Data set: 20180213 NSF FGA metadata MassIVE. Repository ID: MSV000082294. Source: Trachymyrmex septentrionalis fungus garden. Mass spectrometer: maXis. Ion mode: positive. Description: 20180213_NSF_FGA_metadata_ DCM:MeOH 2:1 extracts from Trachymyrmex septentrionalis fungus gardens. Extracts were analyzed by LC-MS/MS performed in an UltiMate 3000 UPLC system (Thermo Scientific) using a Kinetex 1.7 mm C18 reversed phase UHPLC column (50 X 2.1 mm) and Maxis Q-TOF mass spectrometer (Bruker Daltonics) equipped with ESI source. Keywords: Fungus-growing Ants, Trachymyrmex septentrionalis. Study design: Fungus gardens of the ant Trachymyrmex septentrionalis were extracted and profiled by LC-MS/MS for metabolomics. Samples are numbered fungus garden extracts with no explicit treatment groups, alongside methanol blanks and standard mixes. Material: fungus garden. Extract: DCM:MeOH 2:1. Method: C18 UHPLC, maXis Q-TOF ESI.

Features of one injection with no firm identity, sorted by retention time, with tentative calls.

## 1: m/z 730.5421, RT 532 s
top (above 70% of base peak): [589.516 [C38H69O4+ (loss of C2H8NO4P)]]
high (30-70%): [366.371 [C24H48NO+] 590.523 [C34H73NO4P+ (loss of C6H4O4)]]
mid (10-30%): [95.084 [C7H11+] 109.106 117.069 [C9H9+] 133.101 [C10H13+] 263.232 306.276 [C20H36NO+] 367.373 575.516 [C34H72O4P+ (loss of C6H5NO4)] 591.532 [C38H71O4+ (loss of C2H6NO4P)] 727.328 728.375 728.403]
low (below 10%): [97.103 119.085 [C9H11+] 123.118 [C9H15+] 131.086 [C10H11+] 133.058 151.150 153.095 168.102 [C9H14NO2+] 193.114 231.149 247.103 253.255 265.243 306.239 327.293 337.258 378.179 589.354 727.400 728.475 728.516]
ID: Ion formula probably C40H77NO8P+. Confidence 0.81.

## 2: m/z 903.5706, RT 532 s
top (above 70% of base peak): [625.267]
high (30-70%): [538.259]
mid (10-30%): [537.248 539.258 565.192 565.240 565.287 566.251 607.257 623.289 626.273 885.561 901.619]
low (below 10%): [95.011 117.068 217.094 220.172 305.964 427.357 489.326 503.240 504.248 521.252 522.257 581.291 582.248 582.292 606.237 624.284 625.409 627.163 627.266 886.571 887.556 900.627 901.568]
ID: Ion formula probably C47H85NO13P+. What was isolated is the M+1 isotope of that ion.

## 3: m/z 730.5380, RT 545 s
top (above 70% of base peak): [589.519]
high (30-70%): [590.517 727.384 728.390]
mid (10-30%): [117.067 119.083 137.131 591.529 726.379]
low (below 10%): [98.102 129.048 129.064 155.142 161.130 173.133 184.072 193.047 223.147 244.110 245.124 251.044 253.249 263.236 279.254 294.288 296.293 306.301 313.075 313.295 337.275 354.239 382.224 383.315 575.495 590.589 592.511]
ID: The ion is C40H77NO8P+.

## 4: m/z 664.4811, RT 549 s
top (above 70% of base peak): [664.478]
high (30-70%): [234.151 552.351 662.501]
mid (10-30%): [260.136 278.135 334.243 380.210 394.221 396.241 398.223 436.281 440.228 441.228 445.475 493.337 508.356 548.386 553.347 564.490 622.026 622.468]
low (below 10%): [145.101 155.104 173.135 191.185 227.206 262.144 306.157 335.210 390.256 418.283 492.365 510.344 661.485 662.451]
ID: Neutral losses: C2H2O to 622.468. By mass alone: 145.101 C11H13+.

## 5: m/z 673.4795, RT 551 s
top (above 70% of base peak): [177.089 [C11H13O2+] 575.506 [C37H67O4+ (loss of H3PO4)]]
high (30-70%): [263.240 265.177 [C16H25O3+] 337.242 576.519]
mid (10-30%): [95.082 107.047 109.100 [C8H13+] 121.098 137.132 [C10H17+] 138.149 149.132 [C11H17+] 155.010 [C3H8O5P+] 162.130 163.114 176.157 177.160 178.087 179.068 225.964 239.223 258.154 261.217 277.187 280.223 309.205 [C18H29O4+] 313.274 [C19H37O3+] 314.279 317.220 397.245 436.388 573.498 [C34H70O4P+ (loss of C3O4)] 576.488 577.521 670.512]
ID: Ion C37H70O8P+, likely [M+H]+ of C37H69O8P; structure open. Confidence 0.74.

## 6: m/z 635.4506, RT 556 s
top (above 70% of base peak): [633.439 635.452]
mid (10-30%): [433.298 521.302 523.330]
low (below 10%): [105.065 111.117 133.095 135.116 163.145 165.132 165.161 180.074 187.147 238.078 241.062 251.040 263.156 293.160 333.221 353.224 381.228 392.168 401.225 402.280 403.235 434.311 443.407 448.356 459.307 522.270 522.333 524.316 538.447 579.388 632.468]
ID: By mass alone: 135.116 C10H15+, 111.117 C8H15+, 105.065 C3H9N2O2+.

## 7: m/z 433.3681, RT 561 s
top (above 70% of base peak): [379.335 [C28H43+ (loss of 3 H2O)]]
high (30-70%): [107.084 [C8H11+] 131.086 [C10H11+] 145.099 397.351]
mid (10-30%): [105.064 109.103 133.100 [C10H13+] 143.085 [C11H11+] 147.118 149.092 149.132 [C11H17+] 157.101 [C12H13+] 159.114 161.130 163.107 163.144 173.132 [C13H17+] 175.139 176.154 185.134 197.132 [C15H17+] 199.154 203.181 [C15H23+] 211.146 [C16H19+] 213.163 [C16H21+] 215.179 [C16H23+] 233.229 253.195 257.191 285.259 [C21H33+ (loss of C7H16O3)] 286.267 367.337 [C27H43+ (loss of CH6O3)] 369.353 [C27H45+ (loss of CH2O2 + H2O)] 380.337 398.353]
ID: Ion formula probably C28H49O3+. Likely class: Steroids and steroid derivatives. Confidence 0.67.
Candidates for C28H48O3 [M+H]+, with the chance of each: 24-methylene-5alpha-cholestan-3alpha,12alpha,16alpha-triol, C=C(CCC(C)C1C(O)CC2C3CCC4CC(O)CCC4(C)C3CC(O)C21C)C(C)C 0.13; other 0.87

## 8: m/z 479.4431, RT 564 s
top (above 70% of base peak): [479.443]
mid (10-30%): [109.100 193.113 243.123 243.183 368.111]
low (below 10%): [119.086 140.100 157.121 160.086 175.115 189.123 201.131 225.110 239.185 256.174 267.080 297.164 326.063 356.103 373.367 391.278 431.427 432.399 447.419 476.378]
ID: Neutral losses: CH4O to 447.419. By mass alone: 119.086 C9H11+.

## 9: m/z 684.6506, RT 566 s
top (above 70% of base peak): [282.281]
high (30-70%): [264.269 [C18H34N+] 265.254 [C18H33O+] 300.289 [C18H38NO2+] 666.635 [C42H84NO4+ (loss of H2O)]]
mid (10-30%): [252.271 283.280 301.291 649.643 667.647]
low (below 10%): [111.114 114.092 [C6H12NO+] 115.087 121.101 [C9H13+] 123.115 135.116 [C10H15+] 140.065 151.148 [C11H19+] 231.222 250.232 253.270 257.224 [C19H29+] 261.215 266.260 270.281 [C17H36NO+] 277.216 [C18H29O2+] 284.264 318.307 364.363 384.378 428.218 589.508 590.520 648.653 669.647 682.564]
ID: The ion is C42H86NO5+. This scan alone may not settle the call. Confidence 0.97.

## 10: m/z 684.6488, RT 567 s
top (above 70% of base peak): [282.278 [C18H36NO+]]
high (30-70%): [264.267 [C18H34N+] 300.287 [C18H38NO2+] 666.635 [C42H84NO4+ (loss of H2O)]]
mid (10-30%): [265.253 [C18H33O+] 283.276 648.622 [C42H82NO3+ (loss of 2 H2O)] 649.631]
low (below 10%): [95.090 107.083 149.126 153.127 [C10H17O+] 197.128 230.109 247.244 252.266 [C17H34N+] 255.288 266.255 270.280 [C17H36NO+] 273.148 296.296 [C19H38NO+] 301.296 318.306 326.217 367.376 378.368 384.393 385.394 437.425 589.523 630.608 631.639 648.525 667.648 668.652 684.644 [C42H86NO5+ precursor]]
ID: Tentatively the lipid Cer 42:0;O4 (C42H85NO5, [M+H]+). Confidence 0.51.

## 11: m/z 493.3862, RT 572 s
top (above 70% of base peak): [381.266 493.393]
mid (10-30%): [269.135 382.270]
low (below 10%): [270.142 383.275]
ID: Formula candidates: C30H53O5+ 0.26.

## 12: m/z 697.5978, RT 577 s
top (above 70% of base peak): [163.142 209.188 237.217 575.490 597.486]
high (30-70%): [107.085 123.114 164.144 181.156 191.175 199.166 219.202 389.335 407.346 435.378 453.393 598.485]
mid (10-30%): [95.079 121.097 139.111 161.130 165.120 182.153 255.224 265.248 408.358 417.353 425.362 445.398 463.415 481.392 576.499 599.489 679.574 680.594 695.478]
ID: By mass alone: 107.085 C8H11+.

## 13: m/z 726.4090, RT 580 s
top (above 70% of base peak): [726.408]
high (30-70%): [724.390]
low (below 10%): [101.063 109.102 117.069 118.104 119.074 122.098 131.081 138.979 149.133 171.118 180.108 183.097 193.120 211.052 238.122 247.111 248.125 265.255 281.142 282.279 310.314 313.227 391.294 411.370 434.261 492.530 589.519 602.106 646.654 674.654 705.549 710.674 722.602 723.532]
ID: By mass alone: 149.133 C11H17+, 109.102 C8H13+.

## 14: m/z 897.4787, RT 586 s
top (above 70% of base peak): [563.225 [C32H35O9+] 619.291 [C36H43O9+]]
high (30-70%): [163.111 [C11H15O+] 564.226 675.355 [C40H51O9+]]
mid (10-30%): [107.048 [C7H7O+] 149.129 205.126 219.175 [C15H23O+] 249.107 415.175 [C23H27O7+] 565.236 620.296 621.286 675.306 676.332 676.368 731.408]
low (below 10%): [122.067 250.121 293.096 [C22H13O+] 306.183 403.170 [C29H23O2+] 417.171 446.254 453.166 457.188 [C25H29O8+] 563.346 [C28H51O11+] 563.542 566.220 677.376 711.354 [C43H51O9+ (loss of C10H18O3)] 731.454 [C45H63O8+ (loss of C8H6O4)] 777.556 792.469 879.468 [C53H67O11+ (loss of H2O)]]
ID: Ion formula probably C53H69O12+. Confidence 0.57.
Candidates for C53H68O12 [M+H]+, with the chance of each: CC(C)(C)c1cc(CCC(=O)OCC(COC(=O)CCc2ccc(O)cc2)(COC(=O)CCc2ccc(O)cc2)COC(=O)CCc2cc(C(C)(C)C)c(O)c(C(C)(C)C)c2)ccc1O (in silico) 0.14; other 0.86

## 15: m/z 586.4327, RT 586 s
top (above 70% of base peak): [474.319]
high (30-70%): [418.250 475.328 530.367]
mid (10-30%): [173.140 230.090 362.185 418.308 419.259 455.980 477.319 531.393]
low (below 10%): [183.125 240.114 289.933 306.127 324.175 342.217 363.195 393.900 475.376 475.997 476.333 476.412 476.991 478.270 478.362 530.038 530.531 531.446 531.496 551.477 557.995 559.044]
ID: Ion formula probably C36H61NO3P+. This scan alone may not settle the call. Much of the strong signal is not assigned to this ion.

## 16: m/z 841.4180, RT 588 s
top (above 70% of base peak): [563.223 [C32H35O9+] 619.295]
high (30-70%): [149.060 [C9H9O2+] 415.173 [C23H27O7+] 471.255 564.228 620.297 675.348]
mid (10-30%): [107.049 [C7H7O+] 163.114 164.118 189.144 205.116 219.182 220.178 233.131 [C18H17+] 265.075 275.160 293.174 [C17H25O4+] 305.176 [C18H25O4+] 311.132 [C12H23O9+] 326.152 416.162 449.408 457.178 [C32H25O3+] 457.201 [C29H29O5+] 513.264 565.223 621.309 [C36H45O9+] 676.350 696.677 711.257 712.289 767.351 783.576 803.687]
ID: Ion formula probably C49H61O12+. This scan alone may not settle the call. Confidence 0.75.
Candidates for C49H60O12 [M+H]+, with the chance of each: CC(C)(C)c1cc(CCC(=O)OCC(COC(=O)CCc2ccc(O)cc2)(COC(=O)CCc2ccc(O)cc2)COC(=O)CCc2ccc(O)cc2)cc(C(C)(C)C)c1O 0.23; other 0.77
